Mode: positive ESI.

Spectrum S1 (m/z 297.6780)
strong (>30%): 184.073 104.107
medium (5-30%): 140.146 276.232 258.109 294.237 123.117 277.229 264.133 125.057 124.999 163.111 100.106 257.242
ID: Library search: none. No confident formula. Eluted at 3.7 min.

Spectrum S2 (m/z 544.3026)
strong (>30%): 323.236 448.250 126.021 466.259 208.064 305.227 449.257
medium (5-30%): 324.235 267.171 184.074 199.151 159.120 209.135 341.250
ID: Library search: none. No confident formula. Eluted at 4.1 min.

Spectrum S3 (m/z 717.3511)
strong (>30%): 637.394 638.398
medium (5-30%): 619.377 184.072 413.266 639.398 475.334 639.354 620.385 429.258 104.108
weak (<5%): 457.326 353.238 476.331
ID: Tentative composition C33H58NaO13S+. Confidence 0.54. Eluted at 4.5 min.

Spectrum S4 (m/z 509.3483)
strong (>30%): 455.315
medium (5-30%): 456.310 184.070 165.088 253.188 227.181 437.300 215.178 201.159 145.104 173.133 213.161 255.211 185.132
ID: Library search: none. No confident formula. Precursor loses 3 H2O to 455.315. Eluted at 5.2 min.

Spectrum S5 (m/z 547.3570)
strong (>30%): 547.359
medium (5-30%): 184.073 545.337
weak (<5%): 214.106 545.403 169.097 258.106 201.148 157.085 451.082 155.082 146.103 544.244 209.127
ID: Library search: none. Tentative formulas, best first: C27H51N2O9+, score 0.10. Eluted at 5.3 min.

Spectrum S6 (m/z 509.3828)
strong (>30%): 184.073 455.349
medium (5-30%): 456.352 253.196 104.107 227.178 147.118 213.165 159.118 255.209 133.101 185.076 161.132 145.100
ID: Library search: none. No confident formula. Precursor loses 3 H2O to 455.349. By mass alone: 133.101 C10H13+, 104.107 C5H14NO+. Eluted at 5.8 min.

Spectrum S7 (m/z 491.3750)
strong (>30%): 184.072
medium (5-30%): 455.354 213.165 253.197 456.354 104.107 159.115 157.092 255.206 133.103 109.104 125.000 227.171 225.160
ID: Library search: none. No confident formula. Precursor loses 2 H2O to 455.354. By mass alone: 104.107 C5H14NO+. Eluted at 5.8 min.

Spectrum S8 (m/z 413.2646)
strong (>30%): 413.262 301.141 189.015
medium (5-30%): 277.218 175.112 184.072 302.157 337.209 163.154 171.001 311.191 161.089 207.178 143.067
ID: C24H38NaO4+; most likely C24H38O4 as [M+Na]+. No structure assigned. Likely class: Benzene and substituted derivatives. Confidence 0.89. Eluted at 7.1 min.
Possible structures for C24H38O4 [M+Na]+ (probability): Dioctyl Phthalate, CCCCCCCCOC(=O)c1ccccc1C(=O)OCCCCCCCC, p=0.15; Diisooctyl phthalate, CC(C)CCCCCOC(=O)c1ccccc1C(=O)OCCCCCC(C)C, p=0.08; CCCCCCC(C)OC(=O)c1ccccc1C(=O)OC(C)CCCCCC, p=0.07; other, p=0.70

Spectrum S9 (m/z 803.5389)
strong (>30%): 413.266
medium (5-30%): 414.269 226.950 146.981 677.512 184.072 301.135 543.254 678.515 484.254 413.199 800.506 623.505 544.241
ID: Composition C48H76NaO8+; not identified further. A better scan would help confirm this. Confidence 0.91. Eluted at 10.1 min.

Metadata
Source given for the study: animalia
Mass spectrometer: maXis
Preparation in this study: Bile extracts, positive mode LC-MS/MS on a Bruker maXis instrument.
Material: bile
Method: positive mode LC-MS/MS, maXis
Data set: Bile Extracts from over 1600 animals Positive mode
Tags: Bile Acids, Animals, Bile Salts
Accession: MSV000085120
